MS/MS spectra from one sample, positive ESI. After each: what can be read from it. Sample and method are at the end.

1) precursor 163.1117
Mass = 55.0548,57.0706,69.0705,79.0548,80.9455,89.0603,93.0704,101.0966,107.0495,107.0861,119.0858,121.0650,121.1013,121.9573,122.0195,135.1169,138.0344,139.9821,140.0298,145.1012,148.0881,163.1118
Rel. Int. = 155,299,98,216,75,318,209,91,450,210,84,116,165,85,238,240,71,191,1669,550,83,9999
Ion formula C11H15O+; adduct and structure open. Observed at 539 s.

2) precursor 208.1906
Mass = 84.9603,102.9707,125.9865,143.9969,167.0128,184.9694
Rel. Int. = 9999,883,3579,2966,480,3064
Reads as inorganic or metal-containing ion. This scan alone may not settle the call. Observed at 540 s.

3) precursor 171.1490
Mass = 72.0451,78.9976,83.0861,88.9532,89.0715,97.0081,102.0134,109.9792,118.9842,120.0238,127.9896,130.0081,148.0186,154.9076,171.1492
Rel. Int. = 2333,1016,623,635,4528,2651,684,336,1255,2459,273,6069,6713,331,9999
Ion formula C9H19N2O+; adduct and structure open. Some main peaks are unassigned, so the spectrum may be mixed. Observed at 540 s.

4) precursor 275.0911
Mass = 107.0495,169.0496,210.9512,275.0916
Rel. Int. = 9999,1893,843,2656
[M+H]+ of C15H14O5; best candidate, uncertain: phloretin, O=C(CCc1ccc(O)cc1)c1c(O)cc(O)cc1O. Observed at 540 s.
Structure candidates for C15H14O5 [M+H]+, most likely first: phloretin, O=C(CCc1ccc(O)cc1)c1c(O)cc(O)cc1O 0.56; none of these 0.44

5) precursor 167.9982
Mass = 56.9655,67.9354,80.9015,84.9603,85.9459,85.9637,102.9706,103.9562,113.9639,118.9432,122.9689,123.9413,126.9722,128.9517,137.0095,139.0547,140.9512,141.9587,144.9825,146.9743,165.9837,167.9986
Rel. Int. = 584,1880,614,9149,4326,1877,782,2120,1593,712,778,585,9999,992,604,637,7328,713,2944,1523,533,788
Reads as inorganic or metal-containing ion. Observed at 540 s.

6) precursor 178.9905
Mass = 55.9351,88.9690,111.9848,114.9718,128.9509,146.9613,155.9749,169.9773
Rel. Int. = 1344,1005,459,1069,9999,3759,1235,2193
Reads as inorganic or metal-containing ion. Observed at 541 s.

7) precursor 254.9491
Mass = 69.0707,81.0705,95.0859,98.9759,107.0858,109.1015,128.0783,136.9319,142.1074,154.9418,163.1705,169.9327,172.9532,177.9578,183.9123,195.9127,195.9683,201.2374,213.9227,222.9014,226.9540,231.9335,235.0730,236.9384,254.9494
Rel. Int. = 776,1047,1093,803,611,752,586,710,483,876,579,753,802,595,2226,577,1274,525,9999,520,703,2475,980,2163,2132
Reads as inorganic or metal-containing ion. Observed at 542 s.

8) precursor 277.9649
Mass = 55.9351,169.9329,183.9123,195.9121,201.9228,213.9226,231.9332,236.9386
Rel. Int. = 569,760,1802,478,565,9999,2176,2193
Reads as inorganic or metal-containing ion. Observed at 542 s.

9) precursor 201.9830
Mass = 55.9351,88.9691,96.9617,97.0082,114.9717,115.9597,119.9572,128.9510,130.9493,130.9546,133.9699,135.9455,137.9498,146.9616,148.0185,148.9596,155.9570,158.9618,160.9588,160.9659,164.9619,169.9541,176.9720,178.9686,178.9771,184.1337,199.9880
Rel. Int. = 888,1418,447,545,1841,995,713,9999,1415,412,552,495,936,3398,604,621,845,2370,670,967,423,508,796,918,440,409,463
Reads as inorganic or metal-containing ion. Observed at 542 s.

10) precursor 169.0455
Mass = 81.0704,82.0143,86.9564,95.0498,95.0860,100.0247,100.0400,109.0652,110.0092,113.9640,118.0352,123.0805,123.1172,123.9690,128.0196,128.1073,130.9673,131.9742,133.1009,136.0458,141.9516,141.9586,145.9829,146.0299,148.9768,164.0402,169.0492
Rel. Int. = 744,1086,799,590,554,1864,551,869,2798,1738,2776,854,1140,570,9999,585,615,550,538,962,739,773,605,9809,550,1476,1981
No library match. No formula scored well. Low-mass fragments fit 100.0400 C4H6NO2+, 95.0498 C6H7O+, 81.0704 C6H9+. Observed at 543 s.

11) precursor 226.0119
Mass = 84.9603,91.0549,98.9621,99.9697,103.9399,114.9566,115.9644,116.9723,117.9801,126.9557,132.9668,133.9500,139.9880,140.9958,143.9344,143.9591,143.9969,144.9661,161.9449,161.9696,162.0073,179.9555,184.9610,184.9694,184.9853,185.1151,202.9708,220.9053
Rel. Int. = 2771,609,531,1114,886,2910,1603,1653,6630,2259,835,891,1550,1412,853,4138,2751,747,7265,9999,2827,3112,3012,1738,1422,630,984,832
Reads as inorganic or metal-containing ion. Observed at 543 s.

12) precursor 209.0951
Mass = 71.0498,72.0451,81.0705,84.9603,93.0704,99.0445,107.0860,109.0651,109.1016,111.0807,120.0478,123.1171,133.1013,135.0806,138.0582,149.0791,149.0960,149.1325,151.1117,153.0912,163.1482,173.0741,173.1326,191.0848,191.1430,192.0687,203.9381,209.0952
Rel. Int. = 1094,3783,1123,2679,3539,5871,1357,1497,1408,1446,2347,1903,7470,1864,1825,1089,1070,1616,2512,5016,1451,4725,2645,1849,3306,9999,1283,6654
Tentative composition C15H13O+. The call may need more than this one scan. Observed at 543 s.

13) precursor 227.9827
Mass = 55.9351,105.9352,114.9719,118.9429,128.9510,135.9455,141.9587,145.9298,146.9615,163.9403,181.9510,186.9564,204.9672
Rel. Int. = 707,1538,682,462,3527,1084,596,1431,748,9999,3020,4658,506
Reads as inorganic or metal-containing ion. Observed at 544 s.

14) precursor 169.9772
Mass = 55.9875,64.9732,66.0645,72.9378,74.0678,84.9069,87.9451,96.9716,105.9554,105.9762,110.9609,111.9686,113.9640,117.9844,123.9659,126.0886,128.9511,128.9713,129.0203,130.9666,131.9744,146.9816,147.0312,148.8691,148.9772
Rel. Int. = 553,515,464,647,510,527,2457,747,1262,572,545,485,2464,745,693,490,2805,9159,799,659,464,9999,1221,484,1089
Reads as inorganic or metal-containing ion. Observed at 545 s.

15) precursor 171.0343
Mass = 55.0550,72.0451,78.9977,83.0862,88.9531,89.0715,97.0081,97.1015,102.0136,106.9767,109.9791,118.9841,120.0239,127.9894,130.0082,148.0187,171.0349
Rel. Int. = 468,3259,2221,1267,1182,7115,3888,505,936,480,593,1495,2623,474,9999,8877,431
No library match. No formula scored well. Observed at 545 s.

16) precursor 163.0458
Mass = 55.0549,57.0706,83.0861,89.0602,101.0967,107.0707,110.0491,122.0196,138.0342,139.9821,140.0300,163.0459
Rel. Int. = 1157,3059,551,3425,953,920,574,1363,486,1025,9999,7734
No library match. No formula scored well. Observed at 545 s.

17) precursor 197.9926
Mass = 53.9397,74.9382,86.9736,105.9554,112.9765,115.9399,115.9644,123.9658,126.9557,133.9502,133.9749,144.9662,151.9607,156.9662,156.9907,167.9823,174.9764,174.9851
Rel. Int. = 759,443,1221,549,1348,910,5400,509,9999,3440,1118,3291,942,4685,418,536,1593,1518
Reads as inorganic or metal-containing ion. Observed at 546 s.

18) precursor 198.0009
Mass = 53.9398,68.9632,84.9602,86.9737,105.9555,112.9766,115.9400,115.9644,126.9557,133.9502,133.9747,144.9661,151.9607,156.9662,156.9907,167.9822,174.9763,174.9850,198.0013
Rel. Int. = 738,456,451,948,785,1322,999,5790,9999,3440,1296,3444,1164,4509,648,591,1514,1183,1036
Reads as inorganic or metal-containing ion. Observed at 546 s.

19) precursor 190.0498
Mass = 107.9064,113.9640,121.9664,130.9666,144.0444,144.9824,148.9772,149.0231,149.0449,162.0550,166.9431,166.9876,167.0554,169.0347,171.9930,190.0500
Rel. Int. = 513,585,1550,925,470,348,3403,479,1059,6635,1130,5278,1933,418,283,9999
Assigned ions: 162.0550 C9H8NO2+, 149.0231 C8H5O3+, 144.0444 C9H6NO+. Ion C10H8NO3+, likely [M+H]+ of C10H7NO3; structure open. Observed at 546 s.

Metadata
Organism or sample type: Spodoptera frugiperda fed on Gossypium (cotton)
Acquired on: Q Exactive
Preparation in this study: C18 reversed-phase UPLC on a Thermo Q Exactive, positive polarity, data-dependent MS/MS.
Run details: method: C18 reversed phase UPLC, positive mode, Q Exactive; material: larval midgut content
Project: Massive Cotton pos gutcontent faeces
